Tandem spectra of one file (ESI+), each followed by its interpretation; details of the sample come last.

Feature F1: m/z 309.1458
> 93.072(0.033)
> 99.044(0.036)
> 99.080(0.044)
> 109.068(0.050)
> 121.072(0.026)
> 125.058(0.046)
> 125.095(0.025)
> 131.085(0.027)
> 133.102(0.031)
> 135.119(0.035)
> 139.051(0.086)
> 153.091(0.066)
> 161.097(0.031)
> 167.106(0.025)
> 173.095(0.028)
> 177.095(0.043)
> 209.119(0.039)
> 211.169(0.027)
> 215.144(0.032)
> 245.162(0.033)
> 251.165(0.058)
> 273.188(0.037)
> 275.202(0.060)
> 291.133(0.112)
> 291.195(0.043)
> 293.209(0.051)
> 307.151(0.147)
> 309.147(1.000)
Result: Best ion formula, uncertain: C15H21N2O5+. This spectrum alone may not be enough to confirm it. It comes off at 196 s.

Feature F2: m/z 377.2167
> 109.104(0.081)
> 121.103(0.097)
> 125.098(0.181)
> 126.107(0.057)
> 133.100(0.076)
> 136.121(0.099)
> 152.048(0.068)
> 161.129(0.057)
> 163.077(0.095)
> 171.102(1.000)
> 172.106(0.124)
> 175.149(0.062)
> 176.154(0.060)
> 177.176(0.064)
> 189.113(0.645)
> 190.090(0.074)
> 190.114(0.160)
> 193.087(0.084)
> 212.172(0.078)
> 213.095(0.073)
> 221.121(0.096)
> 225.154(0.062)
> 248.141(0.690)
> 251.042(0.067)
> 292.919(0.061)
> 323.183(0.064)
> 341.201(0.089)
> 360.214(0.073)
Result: Best ion formula, uncertain: C18H33O8+. It comes off at 200 s.
Peak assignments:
133.100: C10H13+
171.102: C9H15O3+
175.149: C13H19+
189.113: C9H17O4+
193.087: C11H13O3+
248.141: C15H20O3+•
323.183: C18H27O5+

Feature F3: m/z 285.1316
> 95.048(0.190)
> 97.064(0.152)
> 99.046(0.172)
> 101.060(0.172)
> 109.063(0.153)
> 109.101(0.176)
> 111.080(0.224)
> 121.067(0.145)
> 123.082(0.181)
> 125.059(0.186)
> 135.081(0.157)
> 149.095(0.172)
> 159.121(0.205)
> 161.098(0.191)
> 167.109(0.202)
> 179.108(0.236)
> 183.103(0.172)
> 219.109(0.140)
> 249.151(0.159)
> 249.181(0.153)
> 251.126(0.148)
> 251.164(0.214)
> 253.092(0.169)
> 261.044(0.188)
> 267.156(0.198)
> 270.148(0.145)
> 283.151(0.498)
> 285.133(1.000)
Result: Small ions: 135.081 C9H11O+, 109.101 C8H13+. It comes off at 199 s.

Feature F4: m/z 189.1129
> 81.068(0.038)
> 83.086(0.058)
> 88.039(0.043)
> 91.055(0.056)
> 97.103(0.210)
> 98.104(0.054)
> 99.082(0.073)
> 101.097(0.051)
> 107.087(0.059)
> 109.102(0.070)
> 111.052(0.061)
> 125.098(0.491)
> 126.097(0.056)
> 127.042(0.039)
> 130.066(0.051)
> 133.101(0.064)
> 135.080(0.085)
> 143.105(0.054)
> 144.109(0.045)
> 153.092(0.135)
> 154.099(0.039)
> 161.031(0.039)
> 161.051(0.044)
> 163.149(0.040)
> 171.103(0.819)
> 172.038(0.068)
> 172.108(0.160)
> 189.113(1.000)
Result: Composition C9H17O4+; not identified further. This scan alone may not settle the call. It comes off at 197 s.

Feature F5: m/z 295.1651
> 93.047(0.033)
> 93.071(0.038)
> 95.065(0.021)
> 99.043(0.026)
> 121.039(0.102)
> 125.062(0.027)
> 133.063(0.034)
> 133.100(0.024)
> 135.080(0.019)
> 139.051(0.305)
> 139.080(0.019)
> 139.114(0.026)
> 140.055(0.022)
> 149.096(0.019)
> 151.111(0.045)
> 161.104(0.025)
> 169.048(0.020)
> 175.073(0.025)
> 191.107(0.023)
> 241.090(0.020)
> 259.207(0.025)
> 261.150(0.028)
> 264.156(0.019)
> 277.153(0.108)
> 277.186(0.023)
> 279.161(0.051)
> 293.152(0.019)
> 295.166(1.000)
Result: Likely formula C15H22N2O4 ([M+H]+, ion C15H23N2O4+). It comes off at 197 s.
Peak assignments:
99.043: C5H7O2+
121.039: C6H5N2O+
133.100: C10H13+
135.080: C9H11O+
139.051: C6H7N2O2+
149.096: C10H13O+
151.111: C10H15O+
191.107: C12H15O2+
277.153: C15H21N2O3+
295.166: C15H23N2O4+ precursor

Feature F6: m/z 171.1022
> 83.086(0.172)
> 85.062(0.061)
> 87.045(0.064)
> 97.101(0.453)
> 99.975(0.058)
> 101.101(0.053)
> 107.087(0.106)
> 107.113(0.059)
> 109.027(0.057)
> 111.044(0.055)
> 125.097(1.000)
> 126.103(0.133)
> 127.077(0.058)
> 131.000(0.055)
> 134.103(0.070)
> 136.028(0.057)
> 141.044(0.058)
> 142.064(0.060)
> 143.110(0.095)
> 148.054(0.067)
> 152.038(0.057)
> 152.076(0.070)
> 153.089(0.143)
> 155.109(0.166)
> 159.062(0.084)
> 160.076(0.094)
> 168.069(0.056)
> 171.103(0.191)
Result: Composition C9H15O3+; not identified further. This scan alone may not settle the call. It comes off at 196 s.
Peak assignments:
83.086: C6H11+
87.045: C4H7O2+
97.101: C7H13+
111.044: C6H7O2+
125.097: C8H13O+
171.103: C9H15O3+ precursor

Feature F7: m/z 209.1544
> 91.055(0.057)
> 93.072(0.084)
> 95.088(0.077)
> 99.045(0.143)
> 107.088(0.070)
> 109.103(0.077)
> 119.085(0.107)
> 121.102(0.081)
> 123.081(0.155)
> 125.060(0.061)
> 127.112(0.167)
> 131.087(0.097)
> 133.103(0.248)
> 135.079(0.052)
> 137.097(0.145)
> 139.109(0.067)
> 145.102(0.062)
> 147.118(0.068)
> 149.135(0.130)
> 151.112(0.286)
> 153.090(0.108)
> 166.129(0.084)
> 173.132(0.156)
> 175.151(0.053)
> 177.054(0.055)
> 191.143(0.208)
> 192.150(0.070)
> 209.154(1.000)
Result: Composition C13H21O2+; not identified further. This scan alone may not settle the call. It comes off at 195 s.

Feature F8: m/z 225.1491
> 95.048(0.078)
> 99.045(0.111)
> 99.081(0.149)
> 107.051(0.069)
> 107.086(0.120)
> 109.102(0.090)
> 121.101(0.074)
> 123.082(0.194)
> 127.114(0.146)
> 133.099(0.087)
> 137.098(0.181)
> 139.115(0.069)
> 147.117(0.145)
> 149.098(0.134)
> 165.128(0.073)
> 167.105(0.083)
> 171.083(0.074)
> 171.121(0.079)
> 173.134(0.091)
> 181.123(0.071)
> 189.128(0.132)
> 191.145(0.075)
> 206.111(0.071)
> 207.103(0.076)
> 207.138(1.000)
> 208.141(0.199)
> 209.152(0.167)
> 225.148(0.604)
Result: Composition C13H21O3+; not identified further. This scan alone may not settle the call. It comes off at 201 s.
Peak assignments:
95.048: C6H7O+
99.045: C5H7O2+
99.081: C6H11O+
107.086: C8H11+
109.102: C8H13+
121.101: C9H13+
147.117: C11H15+
165.128: C11H17O+
181.123: C11H17O2+
189.128: C13H17O+
207.138: C13H19O2+
225.148: C13H21O3+ precursor

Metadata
Organism: Homo sapiens
MS platform: maXis
Preparation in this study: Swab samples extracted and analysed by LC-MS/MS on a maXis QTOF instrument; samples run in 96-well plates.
This injection: material: skin of right hand
Title: Amazon skin and environmental samples
Repository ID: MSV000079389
